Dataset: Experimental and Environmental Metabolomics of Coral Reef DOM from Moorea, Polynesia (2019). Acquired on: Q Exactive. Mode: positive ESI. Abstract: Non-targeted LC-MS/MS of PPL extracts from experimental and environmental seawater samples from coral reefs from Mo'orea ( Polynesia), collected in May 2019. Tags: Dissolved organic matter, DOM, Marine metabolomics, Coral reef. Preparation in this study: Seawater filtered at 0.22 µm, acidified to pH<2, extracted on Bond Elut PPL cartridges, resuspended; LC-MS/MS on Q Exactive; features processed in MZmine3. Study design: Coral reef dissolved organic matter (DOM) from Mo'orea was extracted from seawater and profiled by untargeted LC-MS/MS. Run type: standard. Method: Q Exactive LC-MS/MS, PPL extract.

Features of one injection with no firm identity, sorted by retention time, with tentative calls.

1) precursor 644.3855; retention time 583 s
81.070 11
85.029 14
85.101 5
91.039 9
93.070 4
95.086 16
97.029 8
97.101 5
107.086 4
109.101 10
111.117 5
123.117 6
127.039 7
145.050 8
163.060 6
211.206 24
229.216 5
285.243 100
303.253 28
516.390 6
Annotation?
Ion formula probably C29H58NO14+.
Peaks: 81.070: C6H9+; 85.029: C4H5O2+; 85.101: C6H13+; 91.039: C3H7O3+; 93.070: C7H9+; 95.086: C7H11+; 97.029: C5H5O2+; 97.101: C7H13+; 107.086: C8H11+; 109.101: C8H13+; 111.117: C8H15+; 123.117: C9H15+; 127.039: C6H7O3+; 145.050: C6H9O4+; 163.060: C6H11O5+; 211.206: C14H27O+; 229.216: C14H29O2+; 285.243: C17H33O3+; 303.253: C17H35O4+

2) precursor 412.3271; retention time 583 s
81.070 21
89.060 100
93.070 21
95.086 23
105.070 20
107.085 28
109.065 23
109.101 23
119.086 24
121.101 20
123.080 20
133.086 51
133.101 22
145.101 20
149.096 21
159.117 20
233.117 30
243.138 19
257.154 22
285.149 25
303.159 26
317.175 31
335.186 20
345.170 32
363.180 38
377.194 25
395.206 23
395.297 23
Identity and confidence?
C20H46NO7+; most likely C20H42O7 as [M+NH4]+. No structure assigned. This scan alone may not settle the call. (p = 0.88).
Possible structures for C20H42O7 [M+NH4]+ (probability): 0.35 CCCCCCCCOCCOCCOCCOCCOCCOCCO; 0.65 not listed
Peaks: 81.070: C6H9+; 89.060: C4H9O2+; 93.070: C7H9+; 95.086: C7H11+; 105.070: C8H9+; 107.085: C8H11+; 109.065: C7H9O+; 109.101: C8H13+; 119.086: C9H11+; 121.101: C9H13+; 123.080: C8H11O+; 133.086: C6H13O3+; 133.101: C10H13+; 145.101: C11H13+; 149.096: C10H13O+; 159.117: C12H15+

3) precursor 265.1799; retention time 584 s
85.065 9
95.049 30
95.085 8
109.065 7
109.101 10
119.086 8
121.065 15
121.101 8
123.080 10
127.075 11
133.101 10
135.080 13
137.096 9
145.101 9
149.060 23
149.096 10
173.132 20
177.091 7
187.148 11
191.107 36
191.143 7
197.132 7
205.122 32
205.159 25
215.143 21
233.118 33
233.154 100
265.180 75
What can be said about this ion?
C16H25O3+; most likely C16H24O3 as [M+H]+. No structure assigned. (p = 0.86).
Peaks: 85.065: C5H9O+; 95.049: C6H7O+; 95.085: C7H11+; 109.065: C7H9O+; 109.101: C8H13+; 119.086: C9H11+; 121.065: C8H9O+; 121.101: C9H13+; 123.080: C8H11O+; 127.075: C7H11O2+; 133.101: C10H13+; 135.080: C9H11O+; 137.096: C9H13O+; 145.101: C11H13+; 149.060: C9H9O2+; 149.096: C10H13O+; 173.132: C13H17+; 177.091: C11H13O2+; 187.148: C14H19+; 191.107: C12H15O2+; 191.143: C13H19O+; 197.132: C15H17+; 205.122: C13H17O2+; 205.159: C14H21O+; 215.143: C15H19O+; 233.154: C15H21O2+; 265.180: C16H25O3+ (precursor)

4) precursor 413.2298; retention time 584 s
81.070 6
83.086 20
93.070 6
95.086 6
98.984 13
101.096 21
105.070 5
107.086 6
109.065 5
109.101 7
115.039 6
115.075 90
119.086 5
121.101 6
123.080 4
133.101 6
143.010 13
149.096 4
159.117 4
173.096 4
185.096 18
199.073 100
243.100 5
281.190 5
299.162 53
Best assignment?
C18H38O8P+; most likely C18H37O8P as [M+H]+. No structure assigned. (p = 0.87).
Peaks: 81.070: C6H9+; 83.086: C6H11+; 93.070: C7H9+; 95.086: C7H11+; 98.984: H4O4P+; 101.096: C6H13O+; 105.070: C8H9+; 107.086: C8H11+; 109.065: C7H9O+; 109.101: C8H13+; 115.039: C5H7O3+; 115.075: C6H11O2+; 119.086: C9H11+; 121.101: C9H13+; 123.080: C8H11O+; 133.101: C10H13+; 143.010: C2H8O5P+; 149.096: C10H13O+; 159.117: C12H15+; 173.096: C12H13O+; 185.096: C13H13O+; 199.073: C6H16O5P+; 243.100: C8H20O6P+; 299.162: C12H28O6P+

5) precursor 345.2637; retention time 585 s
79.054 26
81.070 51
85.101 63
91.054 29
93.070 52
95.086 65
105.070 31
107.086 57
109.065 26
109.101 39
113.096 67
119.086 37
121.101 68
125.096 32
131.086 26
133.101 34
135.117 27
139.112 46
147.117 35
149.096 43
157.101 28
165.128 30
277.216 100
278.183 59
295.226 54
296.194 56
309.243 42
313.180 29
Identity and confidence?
Tentatively the lipid FA 18:1;O3 methyl ester (C19H36O5, [M+H]+). (p = 0.52).
Peaks: 79.054: C6H7+; 81.070: C6H9+; 85.101: C6H13+; 91.054: C7H7+; 93.070: C7H9+; 95.086: C7H11+; 105.070: C8H9+; 107.086: C8H11+; 109.065: C7H9O+; 109.101: C8H13+; 113.096: C7H13O+; 119.086: C9H11+; 121.101: C9H13+; 125.096: C8H13O+; 131.086: C10H11+; 133.101: C10H13+; 135.117: C10H15+; 139.112: C9H15O+; 147.117: C11H15+; 149.096: C10H13O+; 157.101: C12H13+; 165.128: C11H17O+; 277.216: C18H29O2+; 295.226: C18H31O3+; 309.243: C19H33O3+

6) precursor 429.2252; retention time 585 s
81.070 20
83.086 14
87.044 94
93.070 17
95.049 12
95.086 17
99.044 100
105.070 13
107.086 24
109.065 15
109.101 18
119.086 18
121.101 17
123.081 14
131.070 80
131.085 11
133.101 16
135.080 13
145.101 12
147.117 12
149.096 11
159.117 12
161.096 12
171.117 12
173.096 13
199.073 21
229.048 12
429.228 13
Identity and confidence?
C23H34NaO6+; most likely C23H34O6 as [M+Na]+. No structure assigned. Another ion of the same compound would help confirm this. (p = 0.86).
Peaks: 81.070: C6H9+; 83.086: C6H11+; 87.044: C4H7O2+; 93.070: C7H9+; 95.049: C6H7O+; 95.086: C7H11+; 99.044: C5H7O2+; 105.070: C8H9+; 107.086: C8H11+; 109.065: C7H9O+; 109.101: C8H13+; 119.086: C9H11+; 121.101: C9H13+; 123.081: C8H11O+; 131.070: C6H11O3+; 131.085: C10H11+; 133.101: C10H13+; 135.080: C9H11O+; 145.101: C11H13+; 147.117: C11H15+; 149.096: C10H13O+; 159.117: C12H15+; 161.096: C11H13O+; 171.117: C13H15+; 173.096: C12H13O+; 199.073: C11H12NaO2+; 229.048: C11H10NaO4+; 429.228: C23H34NaO6+ (precursor)

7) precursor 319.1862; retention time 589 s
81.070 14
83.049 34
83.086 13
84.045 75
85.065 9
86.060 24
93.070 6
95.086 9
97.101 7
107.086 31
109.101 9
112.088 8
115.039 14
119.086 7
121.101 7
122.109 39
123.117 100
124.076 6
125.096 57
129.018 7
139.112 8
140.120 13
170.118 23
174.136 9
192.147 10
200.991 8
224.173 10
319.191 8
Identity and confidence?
Formula candidates: C14H27N2O6+ 0.52. Top candidate: [M+H]+ of C14H26N2O6. Assuming C14H27N2O6+: assigned ions: 170.118 C9H16NO2+, 139.112 C9H15O+, 129.018 C5H5O4+, 125.096 C8H13O+, 124.076 C7H10NO+, 123.117 C9H15+, 121.101 C9H13+, 119.086 C9H11+, 115.039 C5H7O3+, 109.101 C8H13+, 107.086 C8H11+, 97.101 C7H13+, 95.086 C7H11+, 93.070 C7H9+, 86.060 C4H8NO+, 85.065 C5H9O+, 84.045 C4H6NO+, 83.086 C6H11+, 83.049 C5H7O+, 81.070 C6H9+.

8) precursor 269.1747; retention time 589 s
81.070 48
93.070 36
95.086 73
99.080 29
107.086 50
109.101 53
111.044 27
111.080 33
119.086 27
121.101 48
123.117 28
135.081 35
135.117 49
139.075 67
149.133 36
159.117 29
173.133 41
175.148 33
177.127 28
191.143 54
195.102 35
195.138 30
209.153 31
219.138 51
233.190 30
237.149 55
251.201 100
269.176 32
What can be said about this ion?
Composition C15H25O4+; not identified further. (p = 0.99).
Peaks: 81.070: C6H9+; 93.070: C7H9+; 95.086: C7H11+; 99.080: C6H11O+; 107.086: C8H11+; 109.101: C8H13+; 111.044: C6H7O2+; 111.080: C7H11O+; 119.086: C9H11+; 121.101: C9H13+; 123.117: C9H15+; 135.081: C9H11O+; 135.117: C10H15+; 139.075: C8H11O2+; 149.133: C11H17+; 159.117: C12H15+; 173.133: C13H17+; 175.148: C13H19+; 177.127: C12H17O+; 191.143: C13H19O+; 195.102: C11H15O3+; 195.138: C12H19O2+; 209.153: C13H21O2+; 219.138: C14H19O2+; 237.149: C14H21O3+; 269.176: C15H25O4+ (precursor)
